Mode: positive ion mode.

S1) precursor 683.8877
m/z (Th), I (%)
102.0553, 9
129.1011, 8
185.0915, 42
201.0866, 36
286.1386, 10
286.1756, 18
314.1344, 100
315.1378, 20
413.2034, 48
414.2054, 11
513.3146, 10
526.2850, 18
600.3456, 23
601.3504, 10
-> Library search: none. Formula: undetermined. Fragments with one fitting formula: 102.0553 C4H8NO2+. Observed at 4.7 min.

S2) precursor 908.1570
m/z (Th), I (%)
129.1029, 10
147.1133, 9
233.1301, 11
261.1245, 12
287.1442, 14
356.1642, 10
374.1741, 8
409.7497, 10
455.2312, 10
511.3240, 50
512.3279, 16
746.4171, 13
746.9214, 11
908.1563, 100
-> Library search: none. Formula: undetermined. Fragments with one fitting formula: 147.1133 C6H15N2O2+. Observed at 4.9 min.

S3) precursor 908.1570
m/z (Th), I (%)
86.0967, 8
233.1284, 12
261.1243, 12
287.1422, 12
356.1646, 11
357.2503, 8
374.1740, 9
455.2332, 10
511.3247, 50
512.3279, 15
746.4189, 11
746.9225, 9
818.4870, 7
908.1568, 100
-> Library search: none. Formula: undetermined. Fragments with one fitting formula: 86.0967 C5H12N+. Often a marker: 86.0967 (leucine or isoleucine immonium); isomers are possible. Observed at 4.9 min.

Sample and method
Source given for the study: food metagenome
Acquired on: maXis
Preparation in this study: Standard ethanol extraction; C18 reversed-phase UHPLC; Bruker maXis Impact Q-TOF, positive polarity data-dependent MS/MS.
Method: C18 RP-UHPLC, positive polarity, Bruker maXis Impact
Treatment: raw
Extract: ethanol
Material: duck (breast) raw
Study: GFOP - Food - Plate5 meat
